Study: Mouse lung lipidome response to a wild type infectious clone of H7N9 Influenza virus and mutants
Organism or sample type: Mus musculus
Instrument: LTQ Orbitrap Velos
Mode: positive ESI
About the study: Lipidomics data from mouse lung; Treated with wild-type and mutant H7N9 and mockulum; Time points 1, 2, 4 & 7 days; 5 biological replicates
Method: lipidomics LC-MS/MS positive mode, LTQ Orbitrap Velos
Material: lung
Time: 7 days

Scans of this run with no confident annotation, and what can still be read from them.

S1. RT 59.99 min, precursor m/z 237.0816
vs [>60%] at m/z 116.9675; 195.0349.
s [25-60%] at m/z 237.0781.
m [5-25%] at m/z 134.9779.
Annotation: Reads as calcium adduct ion (CaC8H21O3S+). Estimated probability 0.93.

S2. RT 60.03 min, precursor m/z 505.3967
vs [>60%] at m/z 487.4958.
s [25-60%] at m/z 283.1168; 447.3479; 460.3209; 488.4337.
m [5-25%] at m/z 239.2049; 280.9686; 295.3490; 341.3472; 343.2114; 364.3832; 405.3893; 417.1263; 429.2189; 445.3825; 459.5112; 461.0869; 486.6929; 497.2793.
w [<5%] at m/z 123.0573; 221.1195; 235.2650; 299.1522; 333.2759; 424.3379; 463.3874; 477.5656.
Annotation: Likely siloxane background ion. A better scan would help confirm this. Estimated probability 0.93.

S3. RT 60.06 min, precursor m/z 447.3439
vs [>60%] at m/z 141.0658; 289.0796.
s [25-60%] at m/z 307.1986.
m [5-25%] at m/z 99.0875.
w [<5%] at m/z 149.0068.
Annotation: Best ion formula, uncertain: C28H47O4+. A better scan would help confirm this. Much of the strong signal is not assigned to this ion.

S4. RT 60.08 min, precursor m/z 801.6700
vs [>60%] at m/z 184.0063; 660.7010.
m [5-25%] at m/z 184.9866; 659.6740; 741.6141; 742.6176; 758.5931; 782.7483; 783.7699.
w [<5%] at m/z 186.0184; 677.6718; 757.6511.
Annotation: Tentatively the lipid PE-Cer 44:2;O2 (C46H91N2O6P, [M+H]+). What was isolated is the M+2 isotope of that ion. Estimated probability 0.64.

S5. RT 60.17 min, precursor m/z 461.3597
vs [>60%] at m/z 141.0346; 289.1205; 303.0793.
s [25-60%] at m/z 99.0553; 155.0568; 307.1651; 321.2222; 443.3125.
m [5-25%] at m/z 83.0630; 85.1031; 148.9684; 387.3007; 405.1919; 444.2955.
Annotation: Ion formula C29H49O4+; adduct and structure open. A better scan would help confirm this. Much of the strong signal is not assigned to this ion.

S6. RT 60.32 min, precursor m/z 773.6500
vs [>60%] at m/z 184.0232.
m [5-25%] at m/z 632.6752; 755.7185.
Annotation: Best ion formula, uncertain: C44H90N2O6P+. A better scan would help confirm this.

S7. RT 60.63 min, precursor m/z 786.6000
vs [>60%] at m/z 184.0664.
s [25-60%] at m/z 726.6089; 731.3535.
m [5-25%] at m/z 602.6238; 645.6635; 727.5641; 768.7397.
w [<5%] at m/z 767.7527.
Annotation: Best ion formula, uncertain: C44H85NO8P+. A better scan would help confirm this.

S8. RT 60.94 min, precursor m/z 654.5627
vs [>60%] at m/z 381.2978 [C23H41O4+].
s [25-60%] at m/z 355.2824 [C21H39O4+]; 383.3137 [C23H43O4+]; 549.4844 [C35H65O4+ loss of C4H11NO2].
m [5-25%] at m/z 95.0851 [C7H11+]; 97.1008 [C7H13+]; 109.1007 [C8H13+]; 121.1005 [C9H13+]; 123.1162 [C9H15+]; 135.1161 [C10H15+]; 237.2197 [C16H29O+]; 239.2354 [C16H31O+]; 265.2509 [C18H33O+]; 409.3290 [C25H45O4+]; 577.5155 [C37H69O4+ loss of C2H7NO2].
w [<5%] at m/z 111.1164 [C8H15+].
Annotation: Best ion formula, uncertain: C39H76NO6+.
